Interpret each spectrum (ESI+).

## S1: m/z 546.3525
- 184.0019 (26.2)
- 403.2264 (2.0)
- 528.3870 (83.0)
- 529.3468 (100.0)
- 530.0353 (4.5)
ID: The ion is C28H53NO7P+. A better scan would help confirm this. Some main peaks are unassigned, so the spectrum may be mixed. Retention 17.1 min.

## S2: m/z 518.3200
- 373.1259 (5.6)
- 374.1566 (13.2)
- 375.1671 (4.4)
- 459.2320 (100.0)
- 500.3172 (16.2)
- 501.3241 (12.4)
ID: Tentative composition C26H49NO7P+. A better scan would help confirm this. Some main peaks are unassigned, so the spectrum may be mixed. Retention 17.1 min.

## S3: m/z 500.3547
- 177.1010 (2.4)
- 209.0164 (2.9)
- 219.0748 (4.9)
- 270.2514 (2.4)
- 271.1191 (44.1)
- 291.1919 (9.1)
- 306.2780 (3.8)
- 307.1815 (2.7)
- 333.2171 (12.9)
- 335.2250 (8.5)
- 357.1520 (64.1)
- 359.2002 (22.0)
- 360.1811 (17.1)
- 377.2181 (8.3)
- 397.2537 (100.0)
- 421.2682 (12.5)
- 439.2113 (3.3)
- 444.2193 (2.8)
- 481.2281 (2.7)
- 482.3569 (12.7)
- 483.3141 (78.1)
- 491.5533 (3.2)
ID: Tentative composition C27H50NO7+. A better scan would help confirm this. Some main peaks are unassigned, so the spectrum may be mixed. Retention 17.2 min.

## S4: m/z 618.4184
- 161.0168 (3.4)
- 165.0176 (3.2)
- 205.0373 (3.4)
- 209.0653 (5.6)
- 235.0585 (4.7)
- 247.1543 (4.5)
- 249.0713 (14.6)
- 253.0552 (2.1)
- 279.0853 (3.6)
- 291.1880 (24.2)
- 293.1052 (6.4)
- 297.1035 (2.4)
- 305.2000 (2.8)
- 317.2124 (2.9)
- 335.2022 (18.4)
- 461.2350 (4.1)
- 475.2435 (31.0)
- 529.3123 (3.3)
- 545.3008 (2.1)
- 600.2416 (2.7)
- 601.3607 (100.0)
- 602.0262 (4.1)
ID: Tentative composition C32H60NO10+. A better scan would help confirm this. Some main peaks are unassigned, so the spectrum may be mixed. Retention 17.2 min.

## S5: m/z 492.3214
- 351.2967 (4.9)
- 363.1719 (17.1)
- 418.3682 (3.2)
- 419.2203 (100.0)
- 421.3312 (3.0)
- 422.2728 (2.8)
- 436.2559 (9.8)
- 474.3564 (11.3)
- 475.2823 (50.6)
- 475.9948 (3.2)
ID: Tentative composition C28H47NO4P+. A better scan would help confirm this. Retention 17.4 min.

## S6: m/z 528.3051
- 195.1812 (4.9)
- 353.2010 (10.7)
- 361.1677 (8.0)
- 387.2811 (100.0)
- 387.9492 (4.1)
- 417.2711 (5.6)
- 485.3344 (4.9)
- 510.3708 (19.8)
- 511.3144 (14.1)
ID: Tentative composition C27H47NO7P+. Retention 17.4 min.

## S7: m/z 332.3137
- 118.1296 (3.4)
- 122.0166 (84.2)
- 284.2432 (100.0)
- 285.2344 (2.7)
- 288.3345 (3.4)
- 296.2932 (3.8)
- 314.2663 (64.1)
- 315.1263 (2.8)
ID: Tentative composition C19H42NO3+. Retention 17.4 min.

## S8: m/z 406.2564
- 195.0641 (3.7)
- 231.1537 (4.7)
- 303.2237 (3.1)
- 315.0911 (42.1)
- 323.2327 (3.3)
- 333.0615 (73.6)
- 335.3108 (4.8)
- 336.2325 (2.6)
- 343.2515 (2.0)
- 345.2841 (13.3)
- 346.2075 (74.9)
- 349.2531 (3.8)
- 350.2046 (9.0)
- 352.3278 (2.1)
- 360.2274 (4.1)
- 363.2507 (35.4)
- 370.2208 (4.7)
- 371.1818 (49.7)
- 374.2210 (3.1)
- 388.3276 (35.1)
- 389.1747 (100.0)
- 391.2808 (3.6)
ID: Tentative composition C23H36NO5+. A better scan would help confirm this. Some main peaks are unassigned, so the spectrum may be mixed. Retention 17.6 min.

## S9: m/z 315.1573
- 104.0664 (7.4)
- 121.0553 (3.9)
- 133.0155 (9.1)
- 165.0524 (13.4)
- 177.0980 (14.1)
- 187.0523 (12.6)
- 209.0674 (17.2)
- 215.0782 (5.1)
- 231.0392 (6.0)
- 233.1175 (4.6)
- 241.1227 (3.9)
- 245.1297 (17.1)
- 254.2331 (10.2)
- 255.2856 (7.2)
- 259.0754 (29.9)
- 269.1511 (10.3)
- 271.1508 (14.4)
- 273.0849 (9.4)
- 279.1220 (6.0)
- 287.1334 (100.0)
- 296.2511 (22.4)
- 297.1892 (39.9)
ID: Tentative composition C19H23O4+. A better scan would help confirm this. Retention 17.6 min.

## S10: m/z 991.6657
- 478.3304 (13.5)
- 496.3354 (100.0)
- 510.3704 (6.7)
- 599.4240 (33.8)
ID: Tentative composition C48H101N2O14P2+. Confidence 0.82. Retention 17.7 min.
Fragment ions: 478.3304: C31H44NO3+; 510.3704: C36H48NO+; 599.4240: C30H64O9P+

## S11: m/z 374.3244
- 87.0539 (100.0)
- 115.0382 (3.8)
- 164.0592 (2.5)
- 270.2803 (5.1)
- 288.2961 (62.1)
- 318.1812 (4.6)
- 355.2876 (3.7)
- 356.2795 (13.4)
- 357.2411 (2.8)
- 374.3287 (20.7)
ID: The ion is C21H44NO4+. A better scan would help confirm this. Retention 17.8 min.

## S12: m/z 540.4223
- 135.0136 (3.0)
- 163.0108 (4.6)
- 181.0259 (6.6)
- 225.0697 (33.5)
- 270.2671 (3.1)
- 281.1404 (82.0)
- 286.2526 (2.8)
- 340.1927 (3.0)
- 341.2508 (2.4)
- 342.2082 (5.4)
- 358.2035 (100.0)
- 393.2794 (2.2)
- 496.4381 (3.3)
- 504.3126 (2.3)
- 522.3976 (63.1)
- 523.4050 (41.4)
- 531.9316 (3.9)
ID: Tentative composition C31H58NO6+. Retention 17.9 min.

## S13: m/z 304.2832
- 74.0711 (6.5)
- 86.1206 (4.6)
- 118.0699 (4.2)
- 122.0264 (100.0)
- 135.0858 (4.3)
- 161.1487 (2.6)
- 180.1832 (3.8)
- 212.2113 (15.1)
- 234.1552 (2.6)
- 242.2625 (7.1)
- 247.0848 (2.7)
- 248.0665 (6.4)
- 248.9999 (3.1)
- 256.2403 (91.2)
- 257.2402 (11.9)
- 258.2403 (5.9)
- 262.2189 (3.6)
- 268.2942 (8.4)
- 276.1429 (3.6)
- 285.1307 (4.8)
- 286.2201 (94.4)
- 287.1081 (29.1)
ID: Tentative composition C17H38NO3+. A better scan would help confirm this. Retention 18.0 min.

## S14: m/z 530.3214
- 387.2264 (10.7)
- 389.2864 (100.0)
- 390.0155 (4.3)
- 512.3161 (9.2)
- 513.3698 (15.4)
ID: The ion is C27H49NO7P+. A better scan would help confirm this. Retention 18.2 min.

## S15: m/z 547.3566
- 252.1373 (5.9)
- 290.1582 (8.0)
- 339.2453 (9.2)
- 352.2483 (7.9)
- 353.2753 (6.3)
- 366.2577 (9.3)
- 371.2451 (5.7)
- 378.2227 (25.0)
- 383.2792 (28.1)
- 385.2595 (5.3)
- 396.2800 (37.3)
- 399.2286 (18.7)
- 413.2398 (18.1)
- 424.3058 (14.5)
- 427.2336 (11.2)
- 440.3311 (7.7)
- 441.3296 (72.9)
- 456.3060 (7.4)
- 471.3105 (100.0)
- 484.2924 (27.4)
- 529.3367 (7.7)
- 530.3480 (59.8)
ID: Tentative composition C27H56KO8+. This ion alone may not settle the call. Some main peaks are unassigned, so the spectrum may be mixed. Retention 18.2 min.

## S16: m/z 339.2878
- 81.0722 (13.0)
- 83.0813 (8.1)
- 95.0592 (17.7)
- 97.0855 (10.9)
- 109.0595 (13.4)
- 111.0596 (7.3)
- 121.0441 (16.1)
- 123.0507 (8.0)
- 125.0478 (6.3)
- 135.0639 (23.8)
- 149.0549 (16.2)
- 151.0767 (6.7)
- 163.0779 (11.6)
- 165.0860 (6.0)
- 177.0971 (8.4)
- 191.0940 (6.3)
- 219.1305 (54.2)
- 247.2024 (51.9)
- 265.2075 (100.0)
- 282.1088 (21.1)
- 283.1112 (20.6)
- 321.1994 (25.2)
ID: Tentative composition C21H39O3+. A better scan would help confirm this. Some main peaks are unassigned, so the spectrum may be mixed. Retention 18.2 min.

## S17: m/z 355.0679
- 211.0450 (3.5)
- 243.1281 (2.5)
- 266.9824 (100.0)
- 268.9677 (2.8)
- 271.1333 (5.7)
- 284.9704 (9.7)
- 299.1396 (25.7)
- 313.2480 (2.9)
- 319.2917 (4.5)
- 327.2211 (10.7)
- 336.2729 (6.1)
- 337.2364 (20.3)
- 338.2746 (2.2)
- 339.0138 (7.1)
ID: Reads as siloxane background ion. A better scan would help confirm this. Confidence 0.93. Retention 18.2 min.

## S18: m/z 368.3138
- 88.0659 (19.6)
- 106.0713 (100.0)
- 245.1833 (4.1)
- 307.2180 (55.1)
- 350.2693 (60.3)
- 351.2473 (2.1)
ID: The ion is C22H42NO3+. A better scan would help confirm this. Some main peaks are unassigned, so the spectrum may be mixed. Retention 18.2 min.

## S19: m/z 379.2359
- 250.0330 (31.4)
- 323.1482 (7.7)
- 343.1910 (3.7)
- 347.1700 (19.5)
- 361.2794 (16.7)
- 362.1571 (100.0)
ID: Tentative composition C24H31N2O2+. A better scan would help confirm this. Some main peaks are unassigned, so the spectrum may be mixed. Retention 18.3 min.

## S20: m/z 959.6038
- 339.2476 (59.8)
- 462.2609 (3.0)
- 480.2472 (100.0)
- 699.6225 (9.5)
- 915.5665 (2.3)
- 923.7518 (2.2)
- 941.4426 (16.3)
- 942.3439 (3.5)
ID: Likely the lipid LPE 18:1 (C23H46NO7P, [2M+H]+). This ion alone may not settle the call. Confidence 0.73. Retention 18.4 min.
Fragment ions: 339.2476: C15H35N2O6+; 699.6225: C41H83N2O6+

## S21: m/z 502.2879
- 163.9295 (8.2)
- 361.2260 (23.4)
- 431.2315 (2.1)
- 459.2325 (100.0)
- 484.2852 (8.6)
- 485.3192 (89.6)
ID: Ion C23H46NNaO7P+, likely [M+Na]+ of C23H46NO7P; structure open. Class: Glycerophospholipids. A better scan would help confirm this. Confidence 0.91. Retention 18.4 min.

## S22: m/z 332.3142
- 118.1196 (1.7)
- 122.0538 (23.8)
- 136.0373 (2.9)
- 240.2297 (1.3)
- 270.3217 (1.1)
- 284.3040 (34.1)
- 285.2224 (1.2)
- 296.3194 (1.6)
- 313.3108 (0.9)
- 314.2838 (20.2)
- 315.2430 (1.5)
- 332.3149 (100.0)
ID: Tentative composition C19H42NO3+. A better scan would help confirm this. Retention 18.4 min.

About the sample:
Organism or sample type: Homo sapiens
MS platform: LTQ Orbitrap Velos
Preparation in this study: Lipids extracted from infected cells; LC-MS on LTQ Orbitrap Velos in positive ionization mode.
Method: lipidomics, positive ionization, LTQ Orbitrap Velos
Material: cells
Time: 0 h post-infection
Strain: 2B4
Dose: MOI 5
Treatment: icSARS-CoV infection
Title: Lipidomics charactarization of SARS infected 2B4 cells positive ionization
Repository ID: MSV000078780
